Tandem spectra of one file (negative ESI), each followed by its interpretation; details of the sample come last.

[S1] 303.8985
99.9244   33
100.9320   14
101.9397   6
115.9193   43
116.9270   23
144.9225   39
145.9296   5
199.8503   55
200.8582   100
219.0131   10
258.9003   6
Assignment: Likely inorganic or metal-containing ion. Retention time: 10.0 min. Energy setting: 21.5.

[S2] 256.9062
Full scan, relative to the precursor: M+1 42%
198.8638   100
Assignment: Likely inorganic or metal-containing ion. This scan alone may not settle the call. Retention time: 10.0 min. Energy setting: 21.5.

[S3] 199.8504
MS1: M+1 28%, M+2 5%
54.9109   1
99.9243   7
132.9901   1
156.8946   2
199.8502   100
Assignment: Likely inorganic or metal-containing ion. Retention time: 10.0 min. Energy setting: 21.5.

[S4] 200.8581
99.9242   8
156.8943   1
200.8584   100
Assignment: Likely inorganic or metal-containing ion. This scan alone may not settle the call. Retention time: 10.0 min. Energy setting: 21.5.

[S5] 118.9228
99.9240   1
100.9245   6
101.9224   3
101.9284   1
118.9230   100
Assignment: Likely inorganic or metal-containing ion. Retention time: 9.9 min. Energy setting: 21.5.

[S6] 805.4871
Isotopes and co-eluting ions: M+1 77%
95.0920   3
227.2016   2 <C14H27O2->
241.0121   6 <C6H10O8P->
363.1944   3 <C17H32O6P->
393.8769   2
516.1460   2
525.2457   5 <C23H42O11P->
605.7071   2
661.8257   2
805.4868   100 <precursor>
Assignment: Likely the lipid PI 32:2 (C41H75O13P, [M-H]-). Retention time: 10.0 min. Energy setting: 21.5.

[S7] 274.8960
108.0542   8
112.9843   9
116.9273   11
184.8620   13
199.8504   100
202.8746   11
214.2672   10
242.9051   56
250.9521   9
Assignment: Likely inorganic or metal-containing ion. Retention time: 9.9 min. Energy setting: 21.5.

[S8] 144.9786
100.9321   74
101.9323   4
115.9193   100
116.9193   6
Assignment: Likely inorganic or metal-containing ion. The spectrum may be mixed. Retention time: 10.0 min. Energy setting: 21.5.

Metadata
Source: Solanum lycopersicum
MS platform: Thermo Q Exactive Plus Orbitrap
Extract: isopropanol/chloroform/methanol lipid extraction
Strain: Moneymaker
Treatment: control (no waterlogging)
Method: C30 reversed phase, negative mode
Material: roots
Run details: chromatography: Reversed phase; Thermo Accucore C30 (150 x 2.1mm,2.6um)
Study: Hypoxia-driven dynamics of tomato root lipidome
